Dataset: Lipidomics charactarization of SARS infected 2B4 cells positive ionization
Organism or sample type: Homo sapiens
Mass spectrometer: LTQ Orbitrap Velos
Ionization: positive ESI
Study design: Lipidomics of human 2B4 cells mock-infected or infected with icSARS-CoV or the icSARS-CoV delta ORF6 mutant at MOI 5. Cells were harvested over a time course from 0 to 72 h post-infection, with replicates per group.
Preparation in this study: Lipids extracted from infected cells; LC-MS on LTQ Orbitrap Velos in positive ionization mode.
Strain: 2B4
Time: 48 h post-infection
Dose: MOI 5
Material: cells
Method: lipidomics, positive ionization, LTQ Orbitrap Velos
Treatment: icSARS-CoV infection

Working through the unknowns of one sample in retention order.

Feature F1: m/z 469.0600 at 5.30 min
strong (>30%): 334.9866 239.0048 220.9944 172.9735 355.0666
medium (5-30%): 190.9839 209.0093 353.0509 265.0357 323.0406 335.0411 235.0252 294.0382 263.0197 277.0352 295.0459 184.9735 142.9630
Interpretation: Likely metal adduct ion.

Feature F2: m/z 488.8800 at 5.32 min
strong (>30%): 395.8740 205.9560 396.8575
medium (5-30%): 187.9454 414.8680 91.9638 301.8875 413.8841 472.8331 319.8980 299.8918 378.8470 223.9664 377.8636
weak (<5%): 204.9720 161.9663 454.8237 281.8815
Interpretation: Likely inorganic or metal-containing ion.

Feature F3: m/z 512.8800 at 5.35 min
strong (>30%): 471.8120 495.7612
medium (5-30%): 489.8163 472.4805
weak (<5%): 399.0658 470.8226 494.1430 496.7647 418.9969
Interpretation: Likely inorganic or metal-containing ion.

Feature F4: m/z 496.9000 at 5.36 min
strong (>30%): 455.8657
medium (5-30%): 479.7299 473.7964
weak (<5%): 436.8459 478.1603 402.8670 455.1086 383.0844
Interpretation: Likely inorganic or metal-containing ion.

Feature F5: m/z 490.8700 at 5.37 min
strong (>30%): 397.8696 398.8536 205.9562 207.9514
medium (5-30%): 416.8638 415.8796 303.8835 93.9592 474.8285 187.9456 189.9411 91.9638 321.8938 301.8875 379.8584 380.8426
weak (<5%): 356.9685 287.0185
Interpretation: Likely inorganic or metal-containing ion.

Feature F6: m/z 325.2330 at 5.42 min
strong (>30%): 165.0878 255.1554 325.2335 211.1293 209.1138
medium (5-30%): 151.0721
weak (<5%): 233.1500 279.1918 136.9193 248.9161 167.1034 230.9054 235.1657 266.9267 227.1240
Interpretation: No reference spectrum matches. Formula: undetermined.

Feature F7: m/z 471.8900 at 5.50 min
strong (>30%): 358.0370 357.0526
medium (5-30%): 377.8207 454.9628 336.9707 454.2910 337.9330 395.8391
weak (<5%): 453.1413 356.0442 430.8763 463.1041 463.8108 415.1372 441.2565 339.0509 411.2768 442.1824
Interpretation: Likely inorganic or metal-containing ion. This scan alone may not settle the call.

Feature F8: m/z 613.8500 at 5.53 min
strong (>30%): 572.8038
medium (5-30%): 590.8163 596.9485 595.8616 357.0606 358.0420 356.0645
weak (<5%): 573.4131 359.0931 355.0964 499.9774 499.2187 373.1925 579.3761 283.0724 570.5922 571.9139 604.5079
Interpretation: Likely inorganic or metal-containing ion. This scan alone may not settle the call.

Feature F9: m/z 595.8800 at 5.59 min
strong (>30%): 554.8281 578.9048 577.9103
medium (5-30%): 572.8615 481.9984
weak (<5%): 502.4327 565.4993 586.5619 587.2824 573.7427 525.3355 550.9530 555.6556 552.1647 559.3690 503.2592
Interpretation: Likely inorganic or metal-containing ion. This scan alone may not settle the call.

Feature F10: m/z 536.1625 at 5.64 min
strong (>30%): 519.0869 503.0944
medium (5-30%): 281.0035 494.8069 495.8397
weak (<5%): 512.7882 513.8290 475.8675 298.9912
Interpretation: Likely siloxane background ion. This scan alone may not settle the call.

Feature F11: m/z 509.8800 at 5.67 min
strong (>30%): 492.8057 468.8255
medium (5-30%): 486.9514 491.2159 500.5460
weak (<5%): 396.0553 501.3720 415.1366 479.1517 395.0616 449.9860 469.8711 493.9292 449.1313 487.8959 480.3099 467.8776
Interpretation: Likely inorganic or metal-containing ion. This scan alone may not settle the call.

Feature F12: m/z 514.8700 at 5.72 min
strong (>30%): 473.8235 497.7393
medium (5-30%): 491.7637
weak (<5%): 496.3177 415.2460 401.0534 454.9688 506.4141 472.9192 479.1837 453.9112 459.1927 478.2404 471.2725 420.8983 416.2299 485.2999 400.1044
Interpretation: Likely inorganic or metal-containing ion. This scan alone may not settle the call.

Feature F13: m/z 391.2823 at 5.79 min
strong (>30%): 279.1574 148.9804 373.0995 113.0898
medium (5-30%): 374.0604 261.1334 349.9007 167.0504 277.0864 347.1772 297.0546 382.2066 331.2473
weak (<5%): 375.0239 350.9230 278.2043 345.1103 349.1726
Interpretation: Best ion formula, uncertain: C24H39O4+. Much of the strong signal is not assigned to this ion.

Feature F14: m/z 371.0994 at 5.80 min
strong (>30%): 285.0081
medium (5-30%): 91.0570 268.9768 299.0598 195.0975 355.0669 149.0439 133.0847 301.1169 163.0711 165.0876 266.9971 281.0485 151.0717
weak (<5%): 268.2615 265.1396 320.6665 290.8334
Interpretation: Likely siloxane background ion. This scan alone may not settle the call.

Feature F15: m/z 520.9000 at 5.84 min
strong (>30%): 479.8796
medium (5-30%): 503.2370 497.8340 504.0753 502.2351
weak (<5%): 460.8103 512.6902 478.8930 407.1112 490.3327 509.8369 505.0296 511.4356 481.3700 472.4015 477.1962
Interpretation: Likely inorganic or metal-containing ion. This scan alone may not settle the call.

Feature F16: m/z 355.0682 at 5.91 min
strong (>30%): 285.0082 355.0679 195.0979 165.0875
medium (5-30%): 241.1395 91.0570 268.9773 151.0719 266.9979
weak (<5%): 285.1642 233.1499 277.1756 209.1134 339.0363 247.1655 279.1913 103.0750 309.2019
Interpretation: Likely siloxane background ion.

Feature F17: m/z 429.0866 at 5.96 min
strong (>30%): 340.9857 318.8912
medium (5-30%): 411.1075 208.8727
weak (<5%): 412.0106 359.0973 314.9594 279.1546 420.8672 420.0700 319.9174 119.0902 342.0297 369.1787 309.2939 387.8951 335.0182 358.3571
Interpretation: Likely siloxane background ion. This scan alone may not settle the call.

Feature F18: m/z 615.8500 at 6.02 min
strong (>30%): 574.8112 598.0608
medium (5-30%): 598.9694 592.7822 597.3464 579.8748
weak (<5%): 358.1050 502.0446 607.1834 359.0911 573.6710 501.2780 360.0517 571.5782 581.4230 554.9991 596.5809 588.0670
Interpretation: Likely inorganic or metal-containing ion. This scan alone may not settle the call.

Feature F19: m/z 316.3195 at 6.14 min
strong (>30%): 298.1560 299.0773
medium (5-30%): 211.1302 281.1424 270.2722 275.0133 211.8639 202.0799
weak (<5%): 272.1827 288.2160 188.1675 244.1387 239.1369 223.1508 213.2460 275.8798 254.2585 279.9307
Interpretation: Best ion formula, uncertain: C19H42NO2+. Much of the strong signal is not assigned to this ion.

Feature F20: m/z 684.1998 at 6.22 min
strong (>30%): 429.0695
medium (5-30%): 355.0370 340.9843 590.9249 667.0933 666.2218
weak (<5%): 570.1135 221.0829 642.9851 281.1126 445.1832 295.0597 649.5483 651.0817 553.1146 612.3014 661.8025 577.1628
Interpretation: Likely siloxane background ion. This scan alone may not settle the call.

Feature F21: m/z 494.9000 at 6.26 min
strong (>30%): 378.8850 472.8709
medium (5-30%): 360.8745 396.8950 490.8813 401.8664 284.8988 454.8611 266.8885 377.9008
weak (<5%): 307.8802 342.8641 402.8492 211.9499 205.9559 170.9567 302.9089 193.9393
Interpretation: Likely inorganic or metal-containing ion.

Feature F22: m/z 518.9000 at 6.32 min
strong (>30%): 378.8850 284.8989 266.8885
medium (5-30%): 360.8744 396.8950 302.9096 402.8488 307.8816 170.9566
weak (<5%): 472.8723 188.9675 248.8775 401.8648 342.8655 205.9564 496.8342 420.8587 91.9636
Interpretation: Likely inorganic or metal-containing ion.

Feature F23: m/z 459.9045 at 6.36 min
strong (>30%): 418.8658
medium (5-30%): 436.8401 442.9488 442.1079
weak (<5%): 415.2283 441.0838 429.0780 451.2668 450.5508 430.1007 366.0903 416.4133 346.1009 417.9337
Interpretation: Likely inorganic or metal-containing ion. This scan alone may not settle the call.

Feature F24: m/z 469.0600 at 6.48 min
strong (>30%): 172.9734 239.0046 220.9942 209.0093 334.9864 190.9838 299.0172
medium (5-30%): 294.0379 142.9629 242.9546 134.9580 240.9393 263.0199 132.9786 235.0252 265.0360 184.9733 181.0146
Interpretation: Likely metal adduct ion.

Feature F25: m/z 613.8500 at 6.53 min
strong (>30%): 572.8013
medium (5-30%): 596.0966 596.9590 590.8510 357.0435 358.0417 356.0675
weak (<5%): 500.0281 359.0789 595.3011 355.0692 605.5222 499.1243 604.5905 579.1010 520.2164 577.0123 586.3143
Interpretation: Likely inorganic or metal-containing ion. This scan alone may not settle the call.
